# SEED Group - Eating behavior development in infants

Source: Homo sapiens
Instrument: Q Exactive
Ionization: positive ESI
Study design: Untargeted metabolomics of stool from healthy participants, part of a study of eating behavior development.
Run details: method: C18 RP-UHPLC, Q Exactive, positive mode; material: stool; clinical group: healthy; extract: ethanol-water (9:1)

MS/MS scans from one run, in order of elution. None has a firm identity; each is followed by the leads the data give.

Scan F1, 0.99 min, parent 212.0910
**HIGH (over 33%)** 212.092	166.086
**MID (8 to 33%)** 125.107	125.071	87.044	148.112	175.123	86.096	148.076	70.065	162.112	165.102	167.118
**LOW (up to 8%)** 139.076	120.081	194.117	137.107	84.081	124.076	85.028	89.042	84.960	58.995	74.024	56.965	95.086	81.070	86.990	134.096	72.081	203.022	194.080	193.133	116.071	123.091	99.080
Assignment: Ion formula probably C10H14NO4+.

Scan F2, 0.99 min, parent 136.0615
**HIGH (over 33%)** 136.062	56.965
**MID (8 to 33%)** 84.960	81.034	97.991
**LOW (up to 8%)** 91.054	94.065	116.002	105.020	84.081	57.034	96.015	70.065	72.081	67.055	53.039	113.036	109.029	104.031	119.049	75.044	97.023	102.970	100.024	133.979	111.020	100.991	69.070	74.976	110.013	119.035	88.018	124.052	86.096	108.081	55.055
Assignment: Ion formula probably C5H6N5+.

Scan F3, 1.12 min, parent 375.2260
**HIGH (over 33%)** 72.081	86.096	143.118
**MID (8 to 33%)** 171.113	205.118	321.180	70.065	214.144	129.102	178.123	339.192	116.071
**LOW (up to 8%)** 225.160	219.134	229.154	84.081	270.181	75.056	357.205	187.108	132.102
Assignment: Small ions: 171.113 C8H15N2O2+, 143.118 C7H15N2O+, 129.102 C6H13N2O+, 116.071 C5H10NO2+, 86.096 C5H12N+, 84.081 C5H10N+, 75.056 C2H7N2O+, 72.081 C4H10N+, 70.065 C4H8N+. Commonly read as 86.096 (leucine or isoleucine immonium), 70.065 (proline immonium), though other structures fit. Ranked ion formulas (unconfirmed): C21H31N2O4+, score 0.16.

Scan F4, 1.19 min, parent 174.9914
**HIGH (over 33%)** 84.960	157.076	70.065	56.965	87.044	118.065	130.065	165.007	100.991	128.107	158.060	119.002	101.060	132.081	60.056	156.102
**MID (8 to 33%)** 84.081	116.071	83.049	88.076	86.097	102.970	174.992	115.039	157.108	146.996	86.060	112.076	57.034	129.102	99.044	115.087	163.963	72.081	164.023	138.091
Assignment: Precursor loses CO to 146.996, C2H2O3 to 100.991.

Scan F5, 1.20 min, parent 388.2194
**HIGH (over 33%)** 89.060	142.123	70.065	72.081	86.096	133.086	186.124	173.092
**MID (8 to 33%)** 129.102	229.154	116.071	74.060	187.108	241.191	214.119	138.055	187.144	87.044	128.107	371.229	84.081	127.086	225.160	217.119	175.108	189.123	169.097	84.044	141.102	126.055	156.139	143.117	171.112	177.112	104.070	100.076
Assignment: Small ions: 173.092 C7H13N2O3+, 169.097 C8H13N2O2+, 156.139 C9H18NO+, 142.123 C8H16NO+, 141.102 C7H13N2O+, 138.055 C7H8NO2+, 129.102 C6H13N2O+, 128.107 C7H14NO+, 127.086 C6H11N2O+, 126.055 C6H8NO2+, 116.071 C5H10NO2+, 104.070 C4H10NO2+, 100.076 C5H10NO+, 89.060 C4H9O2+, 87.044 C4H7O2+, 86.096 C5H12N+, 84.081 C5H10N+, 84.044 C4H6NO+, 74.060 C3H8NO+, 72.081 C4H10N+, 70.065 C4H8N+. Commonly read as 89.060 (polyethylene glycol unit), 86.096 (leucine or isoleucine immonium), 70.065 (proline immonium), though other structures fit.

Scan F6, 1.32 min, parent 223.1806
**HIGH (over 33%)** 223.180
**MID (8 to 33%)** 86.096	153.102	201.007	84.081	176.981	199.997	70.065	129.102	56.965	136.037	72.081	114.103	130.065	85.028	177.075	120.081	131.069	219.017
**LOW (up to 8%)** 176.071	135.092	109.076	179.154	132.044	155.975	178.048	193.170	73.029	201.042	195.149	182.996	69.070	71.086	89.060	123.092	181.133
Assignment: Precursor loses C2H4 to 195.149, CH2O to 193.170, C3H6 to 181.133. Small ions: 153.102 C8H13N2O+, 135.092 C8H11N2+, 129.102 C6H13N2O+, 123.092 C7H11N2+, 120.081 C8H10N+, 109.076 C6H9N2+, 86.096 C5H12N+, 84.081 C5H10N+, 72.081 C4H10N+, 71.086 C5H11+, 70.065 C4H8N+, 69.070 C5H9+. Commonly read as 120.081 (phenylalanine immonium), 86.096 (leucine or isoleucine immonium), 84.081 (lysine or pipecolate immonium), though other structures fit.

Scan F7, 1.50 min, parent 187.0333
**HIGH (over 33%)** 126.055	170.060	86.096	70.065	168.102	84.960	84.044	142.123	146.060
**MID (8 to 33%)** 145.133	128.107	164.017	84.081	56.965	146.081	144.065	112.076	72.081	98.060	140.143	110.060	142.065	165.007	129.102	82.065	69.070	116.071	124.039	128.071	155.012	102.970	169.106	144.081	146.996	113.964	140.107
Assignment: Small ions: 124.039 C6H6NO2+, 84.044 C4H6NO+. Commonly read as 84.044 (glutamate or glutamine fragment), though other structures fit.

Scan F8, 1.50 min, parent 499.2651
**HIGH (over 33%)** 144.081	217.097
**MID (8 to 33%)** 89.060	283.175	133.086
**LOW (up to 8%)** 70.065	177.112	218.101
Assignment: Ranked ion formulas (unconfirmed): C24H39N2O9+, score 0.51. If C24H39N2O9+: fragment formulas: 283.175 C12H27O7+, 217.097 C12H13N2O2+, 177.112 C8H17O4+, 144.081 C10H10N+, 89.060 C4H9O2+, 70.065 C4H8N+.
